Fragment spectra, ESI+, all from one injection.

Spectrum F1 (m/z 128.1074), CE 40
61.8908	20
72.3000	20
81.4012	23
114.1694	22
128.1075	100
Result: Best ion formula, uncertain: C7H14NO+. May be an in-source fragment. Elutes at 23.2 min.

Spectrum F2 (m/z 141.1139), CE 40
63.9773	9
71.0602	9	C3H7N2+
85.0528	11
85.0763	41	C4H9N2+
98.0718	14	C4H8N3+
112.0873	80	C5H10N3+
141.1139	100	precursor
Result: [M+H]+ of C6H12N4; probably Methenamine, C1N2CN3CN1CN(C2)C3 or a near isomer. Class: Diazinanes. Confidence 0.88. Elutes at 23.0 min.
Ranked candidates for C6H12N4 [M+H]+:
- Methenamine, C1N2CN3CN1CN(C2)C3 (0.44)
- not listed (0.56)

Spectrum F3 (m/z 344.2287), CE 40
82.1045	13
89.0599	100	C4H9O2+
133.0860	55	C6H13O3+
160.1754	12
172.0765	28
177.1126	20	C8H17O4+
188.9242	14
204.0704	14
320.9028	41
327.2025	68	C14H31O8+
338.9124	43
Result: [M+NH4]+ of C14H30O8; probably heptaethylene glycol, OCCOCCOCCOCCOCCOCCOCCO or a near isomer. Class: Organooxygen compounds. Confidence 0.90. Elutes at 23.1 min.
Ranked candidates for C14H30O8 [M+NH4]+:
- heptaethylene glycol, OCCOCCOCCOCCOCCOCCOCCO (0.48)
- not listed (0.52)

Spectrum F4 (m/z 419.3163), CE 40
56.0774	4
57.0702	43	C4H9+
71.0858	84	C5H11+
85.1013	55	C6H13+
94.9970	4
127.1482	10	C9H19+
149.0237	100	C8H5O3+
302.7075	5
349.2876	5
Result: Ion C26H43O4+, likely [M+H]+ of C26H42O4; structure open. Class: Benzene and substituted derivatives. Confidence 0.97. Elutes at 22.8 min.
Ranked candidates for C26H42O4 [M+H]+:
- Diisononyl phthalate, CC(C)CCCCCCOC(=O)c1ccccc1C(=O)OCCCCCCC(C)C (0.30)
- Bis(3,5,5-trimethylhexyl) phthalate, CC(CCOC(=O)c1ccccc1C(=O)OCCC(C)CC(C)(C)C)CC(C)(C)C (0.05)
- bis(2,4-dimethylheptyl) benzene-1,2-dicarboxylate, CCCC(C)CC(C)COC(=O)c1ccccc1C(=O)OCC(C)CC(C)CCC (0.03)
- not listed (0.62)

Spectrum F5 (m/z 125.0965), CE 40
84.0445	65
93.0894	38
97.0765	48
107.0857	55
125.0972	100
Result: Best ion formula, uncertain: C8H13O+. The spectrum may be mixed. Elutes at 23.2 min.

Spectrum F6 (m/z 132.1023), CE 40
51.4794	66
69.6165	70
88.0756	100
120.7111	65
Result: Composition C6H14NO2+; not identified further. A better scan would help confirm this. Some main peaks are unassigned, so the spectrum may be mixed. Elutes at 23.3 min.

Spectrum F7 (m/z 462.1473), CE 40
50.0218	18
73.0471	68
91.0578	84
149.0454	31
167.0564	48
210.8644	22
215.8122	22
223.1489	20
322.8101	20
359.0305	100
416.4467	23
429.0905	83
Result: Likely siloxane background ion. Confidence 0.95. Elutes at 22.9 min.

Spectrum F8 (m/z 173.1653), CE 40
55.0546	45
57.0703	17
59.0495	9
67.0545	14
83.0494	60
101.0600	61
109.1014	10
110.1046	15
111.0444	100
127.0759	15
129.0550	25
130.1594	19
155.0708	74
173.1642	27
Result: Ion C9H21N2O+, likely [M+H]+ of C9H20N2O; structure open. The spectrum may be mixed. Elutes at 22.9 min.

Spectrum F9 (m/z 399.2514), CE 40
55.0546	25	C4H7+
57.0704	47	C4H9+
101.0963	31	C6H13O+
106.9312	23
129.0545	25	C6H9O3+
165.9932	23
174.7903	26
199.0742	100	C6H16O5P+
279.1707	58
299.1618	69	C12H28O6P+
307.1669	83
Result: Tentatively Tri(butoxyethyl)phosphate, CCCCOCCOP(=O)(OCCOCCCC)OCCOCCCC (C18H39O7P, [M+H]+). Class: Organic phosphoric acids and derivatives. Confidence 0.65. Elutes at 23.1 min.
Ranked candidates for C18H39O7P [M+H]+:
- Tri(butoxyethyl)phosphate, CCCCOCCOP(=O)(OCCOCCCC)OCCOCCCC (0.65)
- tris[1-(2-methylpropoxy)ethyl] phosphate, CC(C)COC(C)OP(=O)(OC(C)OCC(C)C)OC(C)OCC(C)C (0.05)
- not listed (0.30)

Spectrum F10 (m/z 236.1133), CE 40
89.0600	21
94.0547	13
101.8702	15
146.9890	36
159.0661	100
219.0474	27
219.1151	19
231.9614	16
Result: Tentatively triacetin, CC(=O)OCC(COC(C)=O)OC(C)=O (C9H14O6, [M+NH4]+). Elutes at 23.1 min.

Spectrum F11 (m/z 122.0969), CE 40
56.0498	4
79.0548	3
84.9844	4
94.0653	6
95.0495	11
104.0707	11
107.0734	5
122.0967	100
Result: Best ion formula, uncertain: C8H12N+. The spectrum may be mixed. Elutes at 22.9 min.

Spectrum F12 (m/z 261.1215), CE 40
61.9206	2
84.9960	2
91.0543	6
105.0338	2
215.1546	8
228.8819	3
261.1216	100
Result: Best ion formula, uncertain: C12H18N2NaO3+. Elutes at 22.9 min.

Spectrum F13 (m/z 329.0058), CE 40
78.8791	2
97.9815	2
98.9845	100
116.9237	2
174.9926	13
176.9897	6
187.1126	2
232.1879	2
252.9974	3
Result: Best ion formula, uncertain: C9H19Cl3O4P+. The selected precursor is its M+2 isotope peak. Confidence 0.83. Elutes at 23.1 min.

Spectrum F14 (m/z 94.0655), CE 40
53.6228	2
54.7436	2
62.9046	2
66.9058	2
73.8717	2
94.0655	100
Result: Best ion formula, uncertain: C6H8N+. May be an in-source fragment. Elutes at 22.9 min.

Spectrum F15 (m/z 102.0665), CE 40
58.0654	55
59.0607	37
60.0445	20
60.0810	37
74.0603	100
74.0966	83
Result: Ion C3H8N3O+, likely [M+H]+ of C3H7N3O; structure open. The spectrum may be mixed. Elutes at 23.1 min.

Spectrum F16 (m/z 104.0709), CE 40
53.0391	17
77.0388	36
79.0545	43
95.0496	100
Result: Best ion formula, uncertain: C4H10NO2+. Some main peaks are unassigned, so the spectrum may be mixed. Elutes at 23.0 min.

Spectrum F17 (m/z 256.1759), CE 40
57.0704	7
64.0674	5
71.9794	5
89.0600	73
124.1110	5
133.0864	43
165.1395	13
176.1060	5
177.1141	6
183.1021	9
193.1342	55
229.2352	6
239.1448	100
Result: Best ion formula, uncertain: C10H26NO6+. The call may need more than this one scan. Some main peaks are unassigned, so the spectrum may be mixed. Elutes at 23.0 min.

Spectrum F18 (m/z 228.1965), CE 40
55.0547	26	C4H7+
67.0546	39	C5H7+
69.0337	30	C4H5O+
69.0702	34	C5H9+
81.0702	45	C6H9+
83.0857	44	C6H11+
95.0859	100	C7H11+
97.1016	29	C7H13+
109.1011	53	C8H13+
137.0966	20
175.1481	40	C13H19+
182.1187	24
193.1585	24	C13H21O+
210.1136	75
Result: Ion C13H26NO2+, likely [M+H]+ of C13H25NO2; structure open. Confidence 0.81. The spectrum may be mixed. Elutes at 23.0 min.

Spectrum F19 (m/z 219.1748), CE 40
53.0389	9	C4H5+
55.0545	7	C4H7+
77.0387	12	C6H5+
89.0596	6
95.0493	21	C6H7O+
105.0449	12
107.0862	7	C8H11+
121.1016	10	C9H13+
141.0009	25
145.1020	6	C11H13+
161.1337	7	C12H17+
175.0862	7
203.1428	18	C14H19O+
219.1746	100	precursor
Result: Composition C15H23O+; not identified further. Confidence 0.98. Elutes at 22.8 min.
Ranked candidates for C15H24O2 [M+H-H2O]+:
- 3,5-Di-tert-butyl-4-hydroxybenzyl alcohol, CC(C)(C)c1cc(CO)cc(C(C)(C)C)c1O (0.30)
- not listed (0.70)

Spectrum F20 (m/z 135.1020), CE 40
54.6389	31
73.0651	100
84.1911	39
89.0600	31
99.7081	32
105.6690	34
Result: Tentatively 2-(2-Ethoxyethoxy)ethanol, CCOCCOCCO or a related isomer (C6H14O3, [M+H]+). Some main peaks are unassigned, so the spectrum may be mixed. Elutes at 23.3 min.

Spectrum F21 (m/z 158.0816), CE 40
57.0702	35	C4H9+
58.0655	28	C3H8N+
69.0337	10	C4H5O+
75.9356	12
84.0810	8	C5H10N+
85.0652	6	C5H9O+
95.0859	14
102.0916	100	C5H12NO+
112.0760	56	C6H10NO+
114.1280	5
116.9621	18
134.9729	11
140.0710	8	C7H10NO2+
158.0815	45	precursor
Result: Ion C7H12NO3+, likely [M+H]+ of C7H11NO3; structure open. Confidence 0.78. The spectrum may be mixed. Elutes at 23.0 min.

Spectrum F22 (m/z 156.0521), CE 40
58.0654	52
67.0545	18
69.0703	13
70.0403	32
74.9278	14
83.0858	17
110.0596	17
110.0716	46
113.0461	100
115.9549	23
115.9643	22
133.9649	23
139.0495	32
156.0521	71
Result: Best ion formula, uncertain: C4H6N5O2+. The call may need more than this one scan. The spectrum may be mixed. Elutes at 22.9 min.

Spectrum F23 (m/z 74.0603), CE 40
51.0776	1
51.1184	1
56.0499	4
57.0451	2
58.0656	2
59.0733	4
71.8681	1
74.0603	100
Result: Ion C3H8NO+, likely [M+H]+ of C3H7NO; structure open. The spectrum may be mixed. Elutes at 23.3 min.

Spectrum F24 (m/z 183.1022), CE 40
69.0702	18	C5H9+
95.0859	31	C7H11+
97.0290	20	C5H5O2+
98.9845	100
99.0445	29	C5H7O2+
105.0337	34	C7H5O+
109.1015	17	C8H13+
113.0964	19	C7H13O+
123.0811	33	C8H11O+
127.0160	29
137.0970	20	C9H13O+
155.1065	37	C9H15O2+
165.0916	18	C10H13O2+
183.1021	37	precursor
Result: Composition C10H15O3+; not identified further. Confidence 1.00. The spectrum may be mixed. Elutes at 22.9 min.

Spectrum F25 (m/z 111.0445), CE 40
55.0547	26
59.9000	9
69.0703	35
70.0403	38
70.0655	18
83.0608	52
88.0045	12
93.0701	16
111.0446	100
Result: By mass alone: 70.0403 C2H4N3+, 55.0547 C4H7+. The spectrum may be mixed. Elutes at 22.9 min.

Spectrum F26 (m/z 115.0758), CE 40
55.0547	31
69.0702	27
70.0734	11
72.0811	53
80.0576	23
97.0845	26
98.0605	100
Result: Ion C6H11O2+, likely [M+H]+ of C6H10O2; structure open. The spectrum may be mixed. Elutes at 23.1 min.

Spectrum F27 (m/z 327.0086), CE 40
57.0703	6	C4H9+
89.0598	6
98.9844	100
133.0863	5
152.0627	2
153.0702	4
174.9927	19
186.2220	5
233.0367	3
238.2747	2
251.0012	6
251.0471	3
257.1659	2
309.1610	5
Result: Best ion formula, uncertain: C9H19Cl3O4P+. Class: Organic phosphoric acids and derivatives. Confidence 0.88. Elutes at 23.0 min.
Ranked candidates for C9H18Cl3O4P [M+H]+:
- Tris(1-chloro-2-propyl)phosphate, CC(CCl)OP(=O)(OC(C)CCl)OC(C)CCl (0.30)
- Tris(2-chloropropyl) phosphate, CC(Cl)COP(=O)(OCC(C)Cl)OCC(C)Cl (0.04)
- not listed (0.66)

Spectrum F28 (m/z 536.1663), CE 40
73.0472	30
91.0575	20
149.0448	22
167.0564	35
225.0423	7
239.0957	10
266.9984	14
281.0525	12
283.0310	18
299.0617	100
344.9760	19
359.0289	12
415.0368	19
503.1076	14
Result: By mass alone: 167.0564 C6H7N4O2+, 149.0448 C5H9O5+. Elutes at 23.2 min.

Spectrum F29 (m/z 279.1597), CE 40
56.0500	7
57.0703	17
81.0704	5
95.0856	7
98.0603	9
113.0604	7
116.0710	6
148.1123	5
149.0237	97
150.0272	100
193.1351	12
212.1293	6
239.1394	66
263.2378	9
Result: Composition C16H23O4+; not identified further. Some main peaks are unassigned, so the spectrum may be mixed. Elutes at 23.3 min.

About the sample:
Mass spectrometer: Thermo Q Exactive HF-X Orbitrap
Study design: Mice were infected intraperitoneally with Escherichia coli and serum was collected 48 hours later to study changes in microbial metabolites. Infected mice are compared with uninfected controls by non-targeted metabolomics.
Method: positive ion data-dependent MS/MS
Run type: pooled QC
Sample: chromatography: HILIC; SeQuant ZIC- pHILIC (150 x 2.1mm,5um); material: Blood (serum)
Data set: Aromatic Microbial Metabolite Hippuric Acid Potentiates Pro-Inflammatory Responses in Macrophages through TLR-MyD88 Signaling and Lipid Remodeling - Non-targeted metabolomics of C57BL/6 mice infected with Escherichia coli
